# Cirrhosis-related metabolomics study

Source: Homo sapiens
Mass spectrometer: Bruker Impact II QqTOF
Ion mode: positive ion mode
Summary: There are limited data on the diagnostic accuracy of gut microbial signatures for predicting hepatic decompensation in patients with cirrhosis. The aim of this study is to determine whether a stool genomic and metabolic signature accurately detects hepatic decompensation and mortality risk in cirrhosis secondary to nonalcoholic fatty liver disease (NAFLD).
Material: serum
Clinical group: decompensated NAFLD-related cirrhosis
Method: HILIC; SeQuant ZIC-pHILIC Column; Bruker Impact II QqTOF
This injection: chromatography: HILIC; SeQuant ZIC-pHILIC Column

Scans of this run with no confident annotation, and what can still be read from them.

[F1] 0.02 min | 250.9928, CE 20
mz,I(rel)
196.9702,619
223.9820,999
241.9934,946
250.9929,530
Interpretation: Reads as inorganic or metal-containing ion.

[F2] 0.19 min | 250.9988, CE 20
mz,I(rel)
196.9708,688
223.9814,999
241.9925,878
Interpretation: Reads as inorganic or metal-containing ion. A better scan would help confirm this.

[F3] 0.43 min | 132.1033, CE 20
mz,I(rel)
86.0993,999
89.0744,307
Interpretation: Composition C6H14NO2+; not identified further. A better scan would help confirm this.

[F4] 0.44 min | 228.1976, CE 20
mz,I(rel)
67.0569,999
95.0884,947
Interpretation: Composition C13H26NO2+; not identified further. A better scan would help confirm this. Some main peaks are unassigned, so the spectrum may be mixed.

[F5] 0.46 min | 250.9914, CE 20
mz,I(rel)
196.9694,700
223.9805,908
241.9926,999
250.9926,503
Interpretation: Reads as inorganic or metal-containing ion.

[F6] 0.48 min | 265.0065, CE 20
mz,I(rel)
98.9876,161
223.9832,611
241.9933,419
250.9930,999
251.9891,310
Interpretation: Reads as inorganic or metal-containing ion. A better scan would help confirm this.

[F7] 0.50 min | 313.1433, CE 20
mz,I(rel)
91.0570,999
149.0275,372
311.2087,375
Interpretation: Best ion formula, uncertain: C19H21O4+. A better scan would help confirm this. Some main peaks are unassigned, so the spectrum may be mixed.

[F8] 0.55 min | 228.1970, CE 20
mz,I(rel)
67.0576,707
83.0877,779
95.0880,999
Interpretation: Best ion formula, uncertain: C13H26NO2+. Some main peaks are unassigned, so the spectrum may be mixed.

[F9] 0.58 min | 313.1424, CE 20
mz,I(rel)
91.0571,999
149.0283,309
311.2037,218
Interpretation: Best ion formula, uncertain: C19H21O4+. A better scan would help confirm this. Some main peaks are unassigned, so the spectrum may be mixed.

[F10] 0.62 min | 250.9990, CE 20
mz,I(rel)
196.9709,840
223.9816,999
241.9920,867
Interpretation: Reads as inorganic or metal-containing ion.

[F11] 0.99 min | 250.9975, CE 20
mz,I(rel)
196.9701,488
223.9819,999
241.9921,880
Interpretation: Reads as inorganic or metal-containing ion. A better scan would help confirm this.

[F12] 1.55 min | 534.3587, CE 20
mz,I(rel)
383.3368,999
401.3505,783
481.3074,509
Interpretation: Best ion formula, uncertain: C27H53NO7P+.
Peak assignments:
  481.3074 = C27H46O5P+

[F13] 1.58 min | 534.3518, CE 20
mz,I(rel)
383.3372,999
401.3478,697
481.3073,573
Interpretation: Best ion formula, uncertain: C27H53NO7P+.
Peak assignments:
  481.3073 = C27H46O5P+

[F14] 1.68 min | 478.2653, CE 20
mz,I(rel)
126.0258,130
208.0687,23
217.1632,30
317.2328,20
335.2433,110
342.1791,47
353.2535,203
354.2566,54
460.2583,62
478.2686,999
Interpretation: Composition C26H40NO5S+; not identified further. Likely class: Steroids and steroid derivatives. A better scan would help confirm this.
Peak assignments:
  353.2535 = C21H37O2S+
  335.2433 = C21H35OS+
  217.1632 = C12H25OS+

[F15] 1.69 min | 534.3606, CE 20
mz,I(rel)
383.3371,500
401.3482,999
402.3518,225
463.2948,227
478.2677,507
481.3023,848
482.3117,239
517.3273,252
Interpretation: Best ion formula, uncertain: C27H53NO7P+. A better scan would help confirm this.
Peak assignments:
  517.3273 = C27H50O7P+
  463.2948 = C27H44O4P+
